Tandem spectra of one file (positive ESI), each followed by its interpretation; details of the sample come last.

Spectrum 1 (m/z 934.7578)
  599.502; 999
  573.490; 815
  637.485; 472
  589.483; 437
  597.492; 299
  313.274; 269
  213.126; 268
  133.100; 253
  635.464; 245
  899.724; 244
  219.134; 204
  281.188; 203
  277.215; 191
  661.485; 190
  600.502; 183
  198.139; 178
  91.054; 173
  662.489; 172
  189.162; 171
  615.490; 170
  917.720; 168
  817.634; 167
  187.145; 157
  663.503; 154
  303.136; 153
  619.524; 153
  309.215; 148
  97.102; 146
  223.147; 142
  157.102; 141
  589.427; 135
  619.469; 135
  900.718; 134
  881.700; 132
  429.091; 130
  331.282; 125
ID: Best ion formula, uncertain: C57H101NNaO7+. Another ion of the same compound would help confirm this. Observed at 433 s.
Peaks:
  917.720: C57H98NaO7+ loss of NH3
  817.634: C51H86NaO6+ loss of C6H15NO
  662.489: C41H67NaO5+•
  661.485: C37H68NNaO7+•
  637.485: C41H65O5+
  635.464: C39H64NaO5+
  619.524: C37H72NaO5+
  619.469: C39H64NaO4+
  589.427: C33H60NNaO6+•
  573.490: C37H65O4+
  331.282: C19H39O4+
  313.274: C19H37O3+
  219.134: C12H20NaO2+
  213.126: C13H18NaO+
  157.102: C12H13+
  133.100: C10H13+
  97.102: C7H13+
  91.054: C7H7+

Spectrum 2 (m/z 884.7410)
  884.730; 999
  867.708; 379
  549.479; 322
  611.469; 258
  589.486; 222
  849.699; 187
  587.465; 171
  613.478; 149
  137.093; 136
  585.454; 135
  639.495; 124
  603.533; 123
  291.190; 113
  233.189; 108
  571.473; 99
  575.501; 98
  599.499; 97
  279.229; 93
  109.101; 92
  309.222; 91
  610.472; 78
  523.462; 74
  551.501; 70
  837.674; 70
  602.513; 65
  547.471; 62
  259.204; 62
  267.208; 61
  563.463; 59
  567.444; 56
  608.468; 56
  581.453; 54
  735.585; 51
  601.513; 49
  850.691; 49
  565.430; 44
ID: Best ion formula, uncertain: C55H98NO7+. Observed at 434 s.
Peaks:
  884.730: C55H98NO7+ (precursor)
  867.708: C55H95O7+ loss of NH3
  850.691: C54H92NO6+ loss of CH6O
  849.699: C55H93O6+ loss of H2O + NH3
  639.495: C41H67O5+
  613.478: C39H65O5+
  611.469: C39H63O5+
  608.468: C36H64O7+•
  603.533: C39H71O4+
  602.513: C38H68NO4+
  599.499: C39H67O4+
  589.486: C37H65O5+
  587.465: C37H63O5+
  585.454: C37H61O5+
  581.453: C38H61O4+
  575.501: C37H67O4+
  571.473: C37H63O4+
  565.430: C33H59NO6+•
  563.463: C35H63O5+
  551.501: C35H67O4+
  547.471: C35H63O4+
  309.222: C22H29O+
  259.204: C18H27O+
  233.189: C16H25O+
  109.101: C8H13+

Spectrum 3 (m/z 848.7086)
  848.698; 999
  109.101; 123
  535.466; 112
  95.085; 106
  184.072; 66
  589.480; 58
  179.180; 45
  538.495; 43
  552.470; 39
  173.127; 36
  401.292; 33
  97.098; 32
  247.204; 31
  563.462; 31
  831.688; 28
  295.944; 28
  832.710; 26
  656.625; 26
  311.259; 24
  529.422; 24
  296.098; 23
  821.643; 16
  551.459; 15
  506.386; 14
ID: By mass alone: 109.101 C8H13+, 95.085 C7H11+. No formula scored well. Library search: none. Observed at 438 s.

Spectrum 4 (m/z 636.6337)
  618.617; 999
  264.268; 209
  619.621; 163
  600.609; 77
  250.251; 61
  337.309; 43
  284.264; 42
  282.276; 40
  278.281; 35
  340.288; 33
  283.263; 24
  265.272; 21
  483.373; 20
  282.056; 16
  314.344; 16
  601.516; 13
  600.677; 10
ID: A weak lead: Cer 41:1;O2, C41H81NO3, [M+H]+. Observed at 438 s.
Peaks:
  618.617: C41H80NO2+ loss of H2O
  600.609: C41H78NO+ loss of 2 H2O
  337.309: C22H41O2+
  264.268: C18H34N+
  250.251: C17H32N+

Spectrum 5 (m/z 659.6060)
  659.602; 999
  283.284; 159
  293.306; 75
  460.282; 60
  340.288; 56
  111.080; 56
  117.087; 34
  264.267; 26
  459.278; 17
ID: Best ion formula, uncertain: C43H79O4+. A better scan would help confirm this. Observed at 441 s.

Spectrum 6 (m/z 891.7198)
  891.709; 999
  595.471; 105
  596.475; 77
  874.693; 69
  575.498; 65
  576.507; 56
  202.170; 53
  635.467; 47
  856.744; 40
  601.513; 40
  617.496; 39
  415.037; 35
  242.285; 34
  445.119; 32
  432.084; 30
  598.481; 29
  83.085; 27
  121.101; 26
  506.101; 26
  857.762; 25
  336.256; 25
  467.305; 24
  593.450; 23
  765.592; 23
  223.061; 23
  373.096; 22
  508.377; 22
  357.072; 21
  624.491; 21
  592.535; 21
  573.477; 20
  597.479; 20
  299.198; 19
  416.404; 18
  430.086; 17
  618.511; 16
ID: By mass alone: 121.101 C9H13+, 83.085 C6H11+. No formula scored well. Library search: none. Observed at 442 s.

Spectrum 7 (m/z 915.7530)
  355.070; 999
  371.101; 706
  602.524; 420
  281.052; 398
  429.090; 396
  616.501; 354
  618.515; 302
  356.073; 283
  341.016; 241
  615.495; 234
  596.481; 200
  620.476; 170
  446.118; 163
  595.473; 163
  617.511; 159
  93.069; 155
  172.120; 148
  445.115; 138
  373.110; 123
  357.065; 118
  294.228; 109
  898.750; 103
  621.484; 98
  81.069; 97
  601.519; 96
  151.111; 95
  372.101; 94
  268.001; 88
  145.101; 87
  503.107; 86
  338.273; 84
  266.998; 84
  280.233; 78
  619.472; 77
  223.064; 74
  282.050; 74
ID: By mass alone: 145.101 C11H13+, 93.069 C7H9+, 81.069 C6H9+. No formula scored well. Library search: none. Observed at 443 s.

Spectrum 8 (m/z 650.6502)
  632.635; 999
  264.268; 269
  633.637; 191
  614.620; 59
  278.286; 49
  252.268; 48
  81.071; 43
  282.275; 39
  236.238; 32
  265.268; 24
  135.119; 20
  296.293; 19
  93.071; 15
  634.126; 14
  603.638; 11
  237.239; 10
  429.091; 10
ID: A weak lead: Cer 42:1;O2, C42H83NO3, [M+H]+. A better scan would help confirm this. Observed at 443 s.
Peaks:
  632.635: C42H82NO2+ loss of H2O
  614.620: C42H80NO+ loss of 2 H2O
  278.286: C19H36N+
  264.268: C18H34N+
  252.268: C17H34N+
  81.071: C6H9+

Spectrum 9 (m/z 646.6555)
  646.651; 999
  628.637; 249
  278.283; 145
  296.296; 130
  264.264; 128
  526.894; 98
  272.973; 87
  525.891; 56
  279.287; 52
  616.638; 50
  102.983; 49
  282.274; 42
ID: A weak lead: Cer 43:1;O2, C43H85NO3, [M+H-H2O]+. Observed at 446 s.
Peaks:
  646.651: C43H84NO2+ (precursor)
  628.637: C43H82NO+ loss of H2O
  616.638: C42H82NO+ loss of CH2O
  296.296: C19H38NO+
  278.283: C19H36N+

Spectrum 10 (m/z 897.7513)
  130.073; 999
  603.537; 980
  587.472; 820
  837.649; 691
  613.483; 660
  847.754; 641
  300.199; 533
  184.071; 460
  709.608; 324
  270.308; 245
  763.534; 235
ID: Best ion formula, uncertain: C50H103N2NaO7P+. Another ion of the same compound would help confirm this. Observed at 447 s.

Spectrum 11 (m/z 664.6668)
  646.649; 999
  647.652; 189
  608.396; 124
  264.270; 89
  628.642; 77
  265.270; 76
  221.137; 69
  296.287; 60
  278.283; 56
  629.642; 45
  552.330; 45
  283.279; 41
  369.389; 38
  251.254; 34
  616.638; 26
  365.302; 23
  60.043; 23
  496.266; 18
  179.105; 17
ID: Likely formula C43H85NO3 ([M+H]+, ion C43H86NO3+). Likely class: Sphingolipids. A better scan would help confirm this. Observed at 448 s.
Peaks:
  646.649: C43H84NO2+ loss of H2O
  628.642: C43H82NO+ loss of 2 H2O
  278.283: C19H36N+
  264.270: C18H34N+

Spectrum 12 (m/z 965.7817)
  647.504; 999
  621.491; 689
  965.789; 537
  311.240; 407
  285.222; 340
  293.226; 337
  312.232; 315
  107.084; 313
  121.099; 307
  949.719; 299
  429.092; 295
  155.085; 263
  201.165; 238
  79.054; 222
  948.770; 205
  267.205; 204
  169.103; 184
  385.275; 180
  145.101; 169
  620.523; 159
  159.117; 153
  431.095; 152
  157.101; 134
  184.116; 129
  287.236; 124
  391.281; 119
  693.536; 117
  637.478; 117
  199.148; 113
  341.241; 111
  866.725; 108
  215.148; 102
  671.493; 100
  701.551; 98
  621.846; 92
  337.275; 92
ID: By mass alone: 159.117 C12H15+, 157.101 C12H13+, 155.085 C12H11+, 145.101 C11H13+, 79.054 C6H7+. No formula scored well. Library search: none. Observed at 449 s.

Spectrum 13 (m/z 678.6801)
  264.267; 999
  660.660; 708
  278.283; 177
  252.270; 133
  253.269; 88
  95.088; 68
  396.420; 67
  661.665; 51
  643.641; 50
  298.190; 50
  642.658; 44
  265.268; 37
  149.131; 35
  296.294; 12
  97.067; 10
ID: A weak lead: Cer 44:1;O2, C44H87NO3, [M+H]+. Observed at 450 s.
Peaks:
  643.641: C44H83O2+ loss of H2O + NH3
  642.658: C44H84NO+ loss of 2 H2O
  396.420: C26H54NO+
  278.283: C19H36N+
  264.267: C18H34N+
  252.270: C17H34N+

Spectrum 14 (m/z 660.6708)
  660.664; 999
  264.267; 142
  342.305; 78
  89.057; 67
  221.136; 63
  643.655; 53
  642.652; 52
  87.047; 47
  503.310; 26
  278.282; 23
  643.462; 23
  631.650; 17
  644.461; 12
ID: Best ion formula, uncertain: C44H86NO2+. Observed at 451 s.

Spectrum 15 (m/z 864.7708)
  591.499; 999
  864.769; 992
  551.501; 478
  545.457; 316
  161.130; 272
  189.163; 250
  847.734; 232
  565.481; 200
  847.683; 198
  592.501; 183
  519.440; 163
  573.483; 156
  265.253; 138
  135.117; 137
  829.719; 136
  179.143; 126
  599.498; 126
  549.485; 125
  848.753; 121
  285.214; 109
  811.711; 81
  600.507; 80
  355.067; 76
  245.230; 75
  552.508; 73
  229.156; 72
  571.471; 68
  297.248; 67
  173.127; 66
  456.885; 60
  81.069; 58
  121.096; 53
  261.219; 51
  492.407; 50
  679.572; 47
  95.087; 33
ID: Best ion formula, uncertain: C53H102NO7+. Observed at 452 s.
Peaks:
  864.769: C53H102NO7+ (precursor)
  847.734: C53H99O7+ loss of NH3
  811.711: C53H95O5+ loss of 2 H2O + NH3
  591.499: C37H67O5+
  565.481: C35H65O5+
  551.501: C35H67O4+
  549.485: C35H65O4+
  519.440: C33H59O4+
  492.407: C30H54NO4+
  265.253: C18H33O+
  261.219: C18H29O+
  189.163: C14H21+
  179.143: C12H19O+
  135.117: C10H15+
  81.069: C6H9+

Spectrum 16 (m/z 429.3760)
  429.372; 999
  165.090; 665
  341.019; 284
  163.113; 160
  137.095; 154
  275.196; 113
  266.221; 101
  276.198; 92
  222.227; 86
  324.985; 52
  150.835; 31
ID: Best ion formula, uncertain: C29H49O2+. Observed at 452 s.

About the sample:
Acquired on: 6560 Q-TOF LC/MS
Study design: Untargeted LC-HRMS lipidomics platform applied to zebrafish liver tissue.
Run details: run type: pooled QC
Title: Lipidomics of zebrafish liver tissues
